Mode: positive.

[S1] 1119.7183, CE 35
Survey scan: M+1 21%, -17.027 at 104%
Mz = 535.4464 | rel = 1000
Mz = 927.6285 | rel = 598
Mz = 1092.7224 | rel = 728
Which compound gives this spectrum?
Best ion formula, uncertain: C60H95N8O12+. Another ion of the same compound would help confirm this. Much of the strong signal is not assigned to this ion. Retention time: 714 s.

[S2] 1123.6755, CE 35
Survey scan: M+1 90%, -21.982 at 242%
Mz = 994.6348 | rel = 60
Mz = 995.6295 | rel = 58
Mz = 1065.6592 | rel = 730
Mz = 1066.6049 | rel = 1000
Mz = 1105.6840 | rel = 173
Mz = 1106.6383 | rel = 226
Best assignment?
Tentatively Aureobasidin A, CCC(C)C1NC(=O)C2CCCN2C(=O)C(Cc2ccccc2)N(C)C(=O)C(Cc2ccccc2)NC(=O)C(C(C)C)N(C)C(=O)C(C(C)CC)OC(=O)C(C(C)(C)O)N(C)C(=O)C(CC(C)C)NC(=O)C(C(C)C)N(C)C1=O or a related isomer (C60H92N8O11, [M+Na]+). Another ion of the same compound would help confirm this. Confidence 0.61. Retention time: 1286 s.

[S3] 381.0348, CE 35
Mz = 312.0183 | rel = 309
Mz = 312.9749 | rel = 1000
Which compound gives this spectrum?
Likely metal adduct ion. Confidence 0.57. Retention time: 1634 s.

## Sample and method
Species named by the depositors: Brassica oleracea var. capitata
Instrument: LTQ-FT (Thermo Fisher Scientific)
Sample: organism: Brassica oleracea var. capitata; cultivar: YR Tenkuu; tissue: leaf
Study: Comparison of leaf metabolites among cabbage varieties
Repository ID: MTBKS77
